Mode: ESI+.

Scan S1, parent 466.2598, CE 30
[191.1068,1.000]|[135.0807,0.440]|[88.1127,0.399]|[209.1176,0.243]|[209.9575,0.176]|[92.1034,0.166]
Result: Composition C28H36NO5+; not identified further. A better scan would help confirm this. (p = 0.91). Eluted at 4.5 min.
Annotated peaks: 135.0807 = C9H11O+; 191.1068 = C12H15O2+; 209.1176 = C12H17O3+

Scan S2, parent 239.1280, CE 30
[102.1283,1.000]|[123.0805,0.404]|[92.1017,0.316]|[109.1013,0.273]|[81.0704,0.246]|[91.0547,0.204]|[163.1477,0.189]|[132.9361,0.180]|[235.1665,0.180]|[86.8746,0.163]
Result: Small ions: 109.1013 C8H13+, 102.1283 C6H16N+, 91.0547 C7H7+, 81.0704 C6H9+. The spectrum may be mixed. Eluted at 4.5 min.

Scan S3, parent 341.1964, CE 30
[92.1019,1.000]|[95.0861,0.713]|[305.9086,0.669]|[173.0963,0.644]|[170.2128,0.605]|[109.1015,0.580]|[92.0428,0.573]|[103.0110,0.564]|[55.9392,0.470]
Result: Ion formula probably C18H29O6+. This spectrum alone may not be enough to confirm it. Some main peaks are unassigned, so the spectrum may be mixed. The spectrum may be mixed. Eluted at 4.5 min.

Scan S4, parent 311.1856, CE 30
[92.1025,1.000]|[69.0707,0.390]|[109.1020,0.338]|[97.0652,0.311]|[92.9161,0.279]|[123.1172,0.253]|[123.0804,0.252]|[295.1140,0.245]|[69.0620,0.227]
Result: Ion formula probably C17H27O5+. A better scan would help confirm this. Some main peaks are unassigned, so the spectrum may be mixed. The spectrum may be mixed. Eluted at 4.5 min.

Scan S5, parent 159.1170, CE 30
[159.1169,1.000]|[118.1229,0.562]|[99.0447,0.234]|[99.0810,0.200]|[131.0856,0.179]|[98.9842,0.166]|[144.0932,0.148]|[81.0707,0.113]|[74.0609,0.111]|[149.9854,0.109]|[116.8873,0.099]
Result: Ion formula probably C12H15+. May be an in-source fragment. Eluted at 4.5 min.

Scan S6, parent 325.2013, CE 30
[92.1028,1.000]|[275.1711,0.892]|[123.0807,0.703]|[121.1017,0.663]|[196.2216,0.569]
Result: Ion formula probably C18H29O5+. A better scan would help confirm this. Some main peaks are unassigned, so the spectrum may be mixed. The spectrum may be mixed. Eluted at 4.5 min.

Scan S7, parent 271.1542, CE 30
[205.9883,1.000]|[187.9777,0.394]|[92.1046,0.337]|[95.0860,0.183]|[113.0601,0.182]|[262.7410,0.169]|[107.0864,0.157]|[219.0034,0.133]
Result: Ion formula probably C14H23O5+. This ion alone may not settle the call. Some main peaks are unassigned, so the spectrum may be mixed. The spectrum may be mixed. Eluted at 4.5 min.

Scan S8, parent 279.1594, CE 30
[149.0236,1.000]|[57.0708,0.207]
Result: [M+H]+ of C16H22O4; best candidate, uncertain: MEHP, CCCCC(CC)COC(=O)c1ccccc1C(=O)O. (p = 0.54). Eluted at 4.5 min.
Candidates for C16H22O4 [M+H]+, with the chance of each: MEHP, CCCCC(CC)COC(=O)c1ccccc1C(=O)O: 0.54; Dibutyl phthalate, CCCCOC(=O)c1ccccc1C(=O)OCCCC: 0.08; Octyl hydrogen phthalate, CCCCCCCCOC(=O)c1ccccc1C(=O)O: 0.06; Diisobutyl phthalate, CC(C)COC(=O)c1ccccc1C(=O)OCC(C)C: 0.04; none of these: 0.28
Annotated peaks: 57.0708 = C4H9+; 149.0236 = C8H5O3+

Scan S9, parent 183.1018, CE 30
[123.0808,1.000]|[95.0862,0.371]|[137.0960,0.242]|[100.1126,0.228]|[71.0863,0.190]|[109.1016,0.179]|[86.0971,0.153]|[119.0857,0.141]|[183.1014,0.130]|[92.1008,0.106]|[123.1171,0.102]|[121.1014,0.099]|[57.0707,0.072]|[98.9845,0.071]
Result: Precursor loses C2H4O2 to 123.0808. Small ions: 123.1171 C9H15+, 123.0808 C8H11O+, 121.1014 C9H13+, 119.0857 C9H11+, 109.1016 C8H13+, 95.0862 C7H11+, 71.0863 C5H11+, 57.0707 C4H9+. The spectrum may be mixed. Eluted at 4.5 min.

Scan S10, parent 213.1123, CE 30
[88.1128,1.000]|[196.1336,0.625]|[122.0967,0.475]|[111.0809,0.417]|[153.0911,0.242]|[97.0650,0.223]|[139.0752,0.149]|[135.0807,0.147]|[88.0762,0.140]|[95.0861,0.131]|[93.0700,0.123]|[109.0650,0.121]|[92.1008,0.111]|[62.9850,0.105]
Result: Ion formula probably C11H17O4+. This spectrum alone may not be enough to confirm it. Some main peaks are unassigned, so the spectrum may be mixed. The spectrum may be mixed. Eluted at 4.5 min.

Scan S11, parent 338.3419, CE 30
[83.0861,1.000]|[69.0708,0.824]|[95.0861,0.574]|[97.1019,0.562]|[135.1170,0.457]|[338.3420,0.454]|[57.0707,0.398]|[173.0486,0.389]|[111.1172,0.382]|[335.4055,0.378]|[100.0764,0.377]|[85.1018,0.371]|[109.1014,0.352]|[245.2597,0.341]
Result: A weak lead: FA 22:1 amide, C22H43NO, [M+H]+. (p = 0.55). Eluted at 4.6 min.
Annotated peaks: 57.0707 = C4H9+; 69.0708 = C5H9+; 83.0861 = C6H11+; 85.1018 = C6H13+; 95.0861 = C7H11+; 97.1019 = C7H13+; 100.0764 = C5H10NO+; 109.1014 = C8H13+; 111.1172 = C8H15+; 135.1170 = C10H15+; 338.3420 = C22H44NO+ (precursor)

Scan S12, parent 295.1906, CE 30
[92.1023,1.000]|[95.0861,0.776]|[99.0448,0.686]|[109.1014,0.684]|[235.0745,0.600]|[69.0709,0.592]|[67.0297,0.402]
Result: Ion formula probably C17H27O4+. (p = 0.65) The spectrum may be mixed. Eluted at 4.6 min.
Candidates for C17H26O4 [M+H]+, with the chance of each: CCOC(=O)C(=CCC1CC=C(C)C1(C)C)C(=O)OCC: 0.17; none of these: 0.83
Annotated peaks: 69.0709 = C5H9+; 95.0861 = C7H11+; 99.0448 = C5H7O2+; 109.1014 = C8H13+

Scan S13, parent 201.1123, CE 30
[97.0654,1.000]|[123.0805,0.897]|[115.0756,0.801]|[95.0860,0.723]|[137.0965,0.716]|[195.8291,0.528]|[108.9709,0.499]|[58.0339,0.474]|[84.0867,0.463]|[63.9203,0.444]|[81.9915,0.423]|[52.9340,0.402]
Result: Ion formula probably C10H17O4+. (p = 0.89) The spectrum may be mixed. Eluted at 4.6 min.
Candidates for C10H16O4 [M+H]+, with the chance of each: Decarestrictine J, CC1CC(O)CCCC(=O)CC(=O)O1: 0.10; COC(=O)C1OC2(CCCC2)OC1C: 0.05; 2-Hydroxycampholonic acid, CC1(O)C(=O)CC(CC(=O)O)C1(C)C: 0.04; none of these: 0.81
Annotated peaks: 95.0860 = C7H11+; 97.0654 = C6H9O+; 115.0756 = C6H11O2+; 123.0805 = C8H11O+; 137.0965 = C9H13O+

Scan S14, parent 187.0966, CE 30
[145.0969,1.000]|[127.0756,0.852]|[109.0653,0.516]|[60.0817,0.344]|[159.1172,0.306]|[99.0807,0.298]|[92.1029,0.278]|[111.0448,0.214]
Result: Ion formula probably C9H15O4+. The spectrum may be mixed. Eluted at 4.6 min.

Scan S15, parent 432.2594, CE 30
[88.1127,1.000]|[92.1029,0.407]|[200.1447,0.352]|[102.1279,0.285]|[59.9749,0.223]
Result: Small ions: 102.1279 C6H16N+, 88.1127 C5H14N+. The spectrum may be mixed. Eluted at 4.6 min.

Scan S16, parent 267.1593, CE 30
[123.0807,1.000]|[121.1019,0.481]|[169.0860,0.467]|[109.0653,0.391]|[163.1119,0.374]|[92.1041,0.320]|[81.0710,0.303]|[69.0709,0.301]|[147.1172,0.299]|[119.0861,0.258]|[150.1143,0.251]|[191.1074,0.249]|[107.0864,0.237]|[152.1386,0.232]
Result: C15H23O4+; most likely C15H22O4 as [M+H]+. No structure assigned. (p = 0.74). Eluted at 4.6 min.
Candidates for C15H22O4 [M+H]+, with the chance of each: CC1=COC2OC3(C)CCC4C(C)CCC1C24OO3: 0.36; Deoxyartemisinin, CC1CCC2C(C)C(=O)OC3OC4(C)CCC1C32O4: 0.10; CC(=O)CCC12CC(=O)OC1(C(C)C)C(=O)CC2C: 0.04; CC1C(=O)OC23CC(C)(C)C4OC42C(C)CCC13O: 0.03; none of these: 0.47
Annotated peaks: 69.0709 = C5H9+; 81.0710 = C6H9+; 107.0864 = C8H11+; 109.0653 = C7H9O+; 119.0861 = C9H11+; 121.1019 = C9H13+; 123.0807 = C8H11O+; 147.1172 = C11H15+; 163.1119 = C11H15O+; 169.0860 = C9H13O3+; 191.1074 = C12H15O2+

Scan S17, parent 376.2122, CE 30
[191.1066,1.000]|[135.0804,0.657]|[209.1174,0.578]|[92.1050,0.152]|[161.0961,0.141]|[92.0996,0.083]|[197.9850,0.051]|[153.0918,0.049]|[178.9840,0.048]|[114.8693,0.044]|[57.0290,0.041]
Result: Composition C21H30NO5+; not identified further. This ion alone may not settle the call. Eluted at 4.6 min.

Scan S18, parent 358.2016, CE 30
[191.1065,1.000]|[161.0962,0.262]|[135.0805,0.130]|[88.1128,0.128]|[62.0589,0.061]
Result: Composition C21H28NO4+; not identified further. A better scan would help confirm this. Eluted at 4.6 min.

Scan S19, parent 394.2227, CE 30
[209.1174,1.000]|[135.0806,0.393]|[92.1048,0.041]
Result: [M+NH4]+ of C21H28O6; best candidate, uncertain: Bisphenol A bis(2,3-dihydroxypropyl) ether, CC(C)(c1ccc(OCC(O)CO)cc1)c1ccc(OCC(O)CO)cc1. Eluted at 4.7 min.

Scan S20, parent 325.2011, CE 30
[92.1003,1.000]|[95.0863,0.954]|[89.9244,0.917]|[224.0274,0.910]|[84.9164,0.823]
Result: Ion formula probably C18H29O5+. A better scan would help confirm this. Some main peaks are unassigned, so the spectrum may be mixed. The spectrum may be mixed. Eluted at 4.7 min.

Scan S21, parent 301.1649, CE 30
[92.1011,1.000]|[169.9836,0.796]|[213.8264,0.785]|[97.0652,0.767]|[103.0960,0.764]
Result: Ion formula probably C15H25O6+. This ion alone may not settle the call. Some main peaks are unassigned, so the spectrum may be mixed. Eluted at 4.7 min.

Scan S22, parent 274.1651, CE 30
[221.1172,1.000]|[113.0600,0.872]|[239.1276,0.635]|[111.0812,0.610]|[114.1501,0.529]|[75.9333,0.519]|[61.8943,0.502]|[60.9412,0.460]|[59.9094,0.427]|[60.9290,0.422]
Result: Composition C13H24NO5+; not identified further. A better scan would help confirm this. Eluted at 4.7 min.

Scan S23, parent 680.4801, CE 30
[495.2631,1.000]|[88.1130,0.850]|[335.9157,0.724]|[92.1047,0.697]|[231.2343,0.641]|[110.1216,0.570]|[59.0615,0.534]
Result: Composition C42H67NO4P+; not identified further. This ion alone may not settle the call. Some main peaks are unassigned, so the spectrum may be mixed. Eluted at 4.7 min.

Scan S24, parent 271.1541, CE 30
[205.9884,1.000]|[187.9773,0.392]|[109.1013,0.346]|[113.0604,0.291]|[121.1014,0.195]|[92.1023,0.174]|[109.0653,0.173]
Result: Composition C14H23O5+; not identified further. This ion alone may not settle the call. Some main peaks are unassigned, so the spectrum may be mixed. The spectrum may be mixed. Eluted at 4.7 min.

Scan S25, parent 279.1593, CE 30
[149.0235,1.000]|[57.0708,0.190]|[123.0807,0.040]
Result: Tentatively Dibutyl phthalate, CCCCOC(=O)c1ccccc1C(=O)OCCCC or a related isomer (C16H22O4, [M+H]+). (p = 0.65). Eluted at 4.7 min.
Candidates for C16H22O4 [M+H]+, with the chance of each: Dibutyl phthalate, CCCCOC(=O)c1ccccc1C(=O)OCCCC: 0.48; Diisobutyl phthalate, CC(C)COC(=O)c1ccccc1C(=O)OCC(C)C: 0.08; MEHP, CCCCC(CC)COC(=O)c1ccccc1C(=O)O: 0.04; Octyl hydrogen phthalate, CCCCCCCCOC(=O)c1ccccc1C(=O)O: 0.03; none of these: 0.37
Annotated peaks: 57.0708 = C4H9+; 123.0807 = C8H11O+; 149.0235 = C8H5O3+

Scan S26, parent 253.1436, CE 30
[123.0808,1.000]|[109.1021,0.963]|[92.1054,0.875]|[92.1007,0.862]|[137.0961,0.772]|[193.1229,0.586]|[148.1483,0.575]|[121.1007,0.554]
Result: Ion formula probably C14H21O4+. (p = 0.79) The spectrum may be mixed. Eluted at 4.7 min.
Candidates, with the chance of each: COC(=O)CC(C=O)CC1=CCCC(C)(C)C1=O as [M+H]+: 0.09; CC(=O)OCC=C(C)C1OC(=O)C(C)(C)C(O)C1C as [M+H-H2O]+: 0.05; [4-(prop-2-enoyloxymethyl)cyclohexyl]methyl prop-2-enoate, C=CC(=O)OCC1CCC(COC(=O)C=C)CC1 as [M+H]+: 0.03; none of these: 0.83
Annotated peaks: 109.1021 = C8H13+; 123.0808 = C8H11O+; 137.0961 = C9H13O+; 193.1229 = C12H17O2+

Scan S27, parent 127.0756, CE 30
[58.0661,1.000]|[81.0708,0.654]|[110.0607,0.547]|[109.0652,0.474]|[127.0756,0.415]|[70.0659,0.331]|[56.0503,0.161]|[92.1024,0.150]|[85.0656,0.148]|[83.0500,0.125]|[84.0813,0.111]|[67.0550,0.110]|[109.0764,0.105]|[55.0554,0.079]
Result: Precursor loses H2O to 109.0652, CH2O2 to 81.0708. Small ions: 109.0652 C7H9O+, 85.0656 C5H9O+, 83.0500 C5H7O+, 81.0708 C6H9+, 70.0659 C4H8N+, 67.0550 C5H7+, 58.0661 C3H8N+, 56.0503 C3H6N+. The spectrum may be mixed. Eluted at 4.7 min.

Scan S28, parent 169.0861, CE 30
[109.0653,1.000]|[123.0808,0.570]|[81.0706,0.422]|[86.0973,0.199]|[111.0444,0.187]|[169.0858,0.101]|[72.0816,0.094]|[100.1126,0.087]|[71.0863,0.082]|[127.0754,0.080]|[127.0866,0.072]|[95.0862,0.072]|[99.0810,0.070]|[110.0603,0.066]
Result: Precursor loses CH2O2 to 123.0808, C2H4O2 to 109.0653. Small ions: 123.0808 C8H11O+, 111.0444 C6H7O2+, 110.0603 C6H8NO+, 109.0653 C7H9O+, 99.0810 C6H11O+, 95.0862 C7H11+, 81.0706 C6H9+, 71.0863 C5H11+. Eluted at 4.7 min.

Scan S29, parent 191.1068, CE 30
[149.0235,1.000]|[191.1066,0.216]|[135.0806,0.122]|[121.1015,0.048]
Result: Composition C12H15O2+; not identified further. This ion alone may not settle the call. Some main peaks are unassigned, so the spectrum may be mixed. The spectrum may be mixed. Eluted at 4.7 min.

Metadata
Species: Homo sapiens
Instrument: Thermo Q Exactive Orbitrap
Extract: methanol
Strain: A375
Method: positive ion mode, C18 reversed phase
Material: melanoma cells
Sample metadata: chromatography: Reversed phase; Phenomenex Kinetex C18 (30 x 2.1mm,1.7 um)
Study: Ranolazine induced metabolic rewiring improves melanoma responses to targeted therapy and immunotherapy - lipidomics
